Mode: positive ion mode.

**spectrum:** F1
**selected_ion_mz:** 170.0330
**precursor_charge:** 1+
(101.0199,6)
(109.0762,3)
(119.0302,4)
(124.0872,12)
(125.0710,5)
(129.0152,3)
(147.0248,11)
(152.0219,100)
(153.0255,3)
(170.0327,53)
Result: [M+K]+ of C4H9N3O2, probably Creatine, CN(CC(=O)O)C(=N)N. Another ion of the same compound would help confirm this. Elutes at 16 s.
Peaks:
  152.0219 = C4H7KN3O+ (H2O lost)
  170.0327 = C4H9KN3O2+ (precursor)

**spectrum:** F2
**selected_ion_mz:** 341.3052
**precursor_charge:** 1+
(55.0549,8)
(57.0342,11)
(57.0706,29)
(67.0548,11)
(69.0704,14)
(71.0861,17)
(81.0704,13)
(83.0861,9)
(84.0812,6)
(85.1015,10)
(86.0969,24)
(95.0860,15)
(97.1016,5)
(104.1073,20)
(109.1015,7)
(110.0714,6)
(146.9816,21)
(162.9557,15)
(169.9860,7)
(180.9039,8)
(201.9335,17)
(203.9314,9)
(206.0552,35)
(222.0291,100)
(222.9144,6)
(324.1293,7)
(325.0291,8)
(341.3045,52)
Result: Low-mass fragments fit 110.0714 C5H8N3+, 109.1015 C8H13+, 104.1073 C5H14NO+, 97.1016 C7H13+, 95.0860 C7H11+, 86.0969 C5H12N+, 85.1015 C6H13+, 84.0812 C5H10N+, 83.0861 C6H11+, 81.0704 C6H9+, 71.0861 C5H11+, 69.0704 C5H9+, 67.0548 C5H7+, 57.0706 C4H9+, 57.0342 C3H5O+, 55.0549 C4H7+. Possible markers: 104.1073 (choline), 86.0969 (leucine or isoleucine immonium). No confident formula. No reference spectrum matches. Elutes at 14 s.

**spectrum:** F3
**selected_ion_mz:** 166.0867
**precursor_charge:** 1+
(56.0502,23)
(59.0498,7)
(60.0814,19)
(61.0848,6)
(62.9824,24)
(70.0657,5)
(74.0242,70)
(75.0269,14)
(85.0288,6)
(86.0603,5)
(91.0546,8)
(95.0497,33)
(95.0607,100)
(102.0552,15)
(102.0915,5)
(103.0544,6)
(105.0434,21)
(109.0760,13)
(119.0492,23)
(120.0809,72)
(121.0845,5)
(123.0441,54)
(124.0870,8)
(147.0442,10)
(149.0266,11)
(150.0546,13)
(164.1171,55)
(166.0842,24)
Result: Composition C9H12NO2+; not identified further. Elutes at 15 s.
Peaks:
  56.0502 = C3H6N+ (C6H6O2 lost)
  59.0498 = C3H7O+ (C6H5NO lost)
  70.0657 = C4H8N+ (C5H4O2 lost)
  74.0242 = C2H4NO2+ (C7H8 lost)
  85.0288 = C4H5O2+ (C5H7N lost)
  86.0603 = C4H8NO+ (C5H4O lost)
  91.0546 = C7H7+ (C2H5NO2 lost)
  95.0497 = C6H7O+ (C3H5NO lost)
  102.0552 = C4H8NO2+ (C5H4 lost)
  103.0544 = C8H7+ (CH5NO2 lost)
  119.0492 = C8H7O+ (CH5NO lost)
  120.0809 = C8H10N+ (CH2O2 lost)
  123.0441 = C7H7O2+ (C2H5N lost)
  150.0546 = C8H8NO2+ (CH4 lost)

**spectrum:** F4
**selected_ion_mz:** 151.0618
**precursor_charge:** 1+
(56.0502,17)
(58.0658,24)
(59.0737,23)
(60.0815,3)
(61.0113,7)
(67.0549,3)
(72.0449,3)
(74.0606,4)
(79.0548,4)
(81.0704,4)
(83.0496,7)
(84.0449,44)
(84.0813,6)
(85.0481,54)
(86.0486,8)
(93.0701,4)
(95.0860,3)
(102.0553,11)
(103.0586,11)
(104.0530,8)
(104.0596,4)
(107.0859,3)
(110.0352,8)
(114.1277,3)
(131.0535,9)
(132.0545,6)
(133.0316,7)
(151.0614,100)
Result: Tentative composition C6H7N4O+. This scan alone may not settle the call. Elutes at 14 s.

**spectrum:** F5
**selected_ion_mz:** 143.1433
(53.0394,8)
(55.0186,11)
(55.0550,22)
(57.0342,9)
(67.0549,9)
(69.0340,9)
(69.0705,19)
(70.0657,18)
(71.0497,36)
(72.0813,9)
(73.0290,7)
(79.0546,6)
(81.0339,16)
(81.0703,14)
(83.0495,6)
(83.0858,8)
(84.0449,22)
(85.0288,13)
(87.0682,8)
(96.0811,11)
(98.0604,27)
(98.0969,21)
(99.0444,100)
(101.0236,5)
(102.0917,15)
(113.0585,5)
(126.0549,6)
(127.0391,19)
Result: Low-mass fragments fit 98.0969 C6H12N+, 83.0858 C6H11+, 72.0813 C4H10N+, 71.0497 C4H7O+, 70.0657 C4H8N+, 69.0705 C5H9+, 57.0342 C3H5O+, 55.0550 C4H7+. Possible markers: 70.0657 (proline immonium). No confident formula. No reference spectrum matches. Elutes at 12 s.

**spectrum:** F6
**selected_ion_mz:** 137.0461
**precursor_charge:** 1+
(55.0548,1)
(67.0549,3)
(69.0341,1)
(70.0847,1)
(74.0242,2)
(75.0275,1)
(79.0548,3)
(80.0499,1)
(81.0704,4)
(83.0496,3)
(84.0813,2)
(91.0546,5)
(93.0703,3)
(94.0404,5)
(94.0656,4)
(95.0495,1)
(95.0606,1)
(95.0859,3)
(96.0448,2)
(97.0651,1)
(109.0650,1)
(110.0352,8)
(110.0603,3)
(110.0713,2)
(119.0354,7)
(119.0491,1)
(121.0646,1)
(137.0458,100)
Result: Composition C5H5N4O+; not identified further. Elutes at 14 s.

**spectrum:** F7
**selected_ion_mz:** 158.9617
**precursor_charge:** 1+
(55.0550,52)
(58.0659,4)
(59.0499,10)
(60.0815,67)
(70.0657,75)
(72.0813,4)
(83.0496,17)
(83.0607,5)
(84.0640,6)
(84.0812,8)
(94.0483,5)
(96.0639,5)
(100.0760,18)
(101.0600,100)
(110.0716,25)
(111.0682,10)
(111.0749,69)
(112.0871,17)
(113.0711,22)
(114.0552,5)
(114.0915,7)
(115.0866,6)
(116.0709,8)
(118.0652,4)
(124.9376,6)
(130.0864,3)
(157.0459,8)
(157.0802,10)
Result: Likely inorganic or metal-containing ion. This scan alone may not settle the call. Elutes at 14 s.

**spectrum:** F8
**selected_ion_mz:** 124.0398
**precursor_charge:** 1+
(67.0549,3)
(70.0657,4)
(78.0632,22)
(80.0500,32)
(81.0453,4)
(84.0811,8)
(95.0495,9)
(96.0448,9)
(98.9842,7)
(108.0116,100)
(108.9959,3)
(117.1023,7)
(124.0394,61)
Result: Composition C6H6NO2+; not identified further. This scan alone may not settle the call. Elutes at 14 s.

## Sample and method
Species: Mus musculus
MS platform: Q Exactive Plus
This injection: treatment: vehicle; time: 10 days of treatment; intestine segment position: C; material: large intestine tissue; health: acute Chagas disease (T. cruzi infected)
Study: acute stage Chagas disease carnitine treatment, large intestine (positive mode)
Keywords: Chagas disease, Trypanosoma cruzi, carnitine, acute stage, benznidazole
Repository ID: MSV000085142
